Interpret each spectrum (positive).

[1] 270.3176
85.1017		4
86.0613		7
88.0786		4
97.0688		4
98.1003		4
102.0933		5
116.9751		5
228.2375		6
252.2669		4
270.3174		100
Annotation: Tentative composition C18H40N+. This scan alone may not settle the call. RT = 3.9 min

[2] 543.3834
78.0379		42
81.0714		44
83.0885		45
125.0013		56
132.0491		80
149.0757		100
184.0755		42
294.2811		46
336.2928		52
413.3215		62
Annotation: Ranked ion formulas (unconfirmed): C29H55N2O5S+, score 0.36. RT = 3.9 min

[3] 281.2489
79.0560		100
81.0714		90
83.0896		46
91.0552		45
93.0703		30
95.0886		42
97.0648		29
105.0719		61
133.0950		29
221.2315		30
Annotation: Composition C18H33O2+; not identified further. This scan alone may not settle the call. Some main peaks are unassigned, so the spectrum may be mixed. RT = 3.9 min

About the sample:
Species: Mus musculus
Mass spectrometer: maXis
Material: heart tissue
Health: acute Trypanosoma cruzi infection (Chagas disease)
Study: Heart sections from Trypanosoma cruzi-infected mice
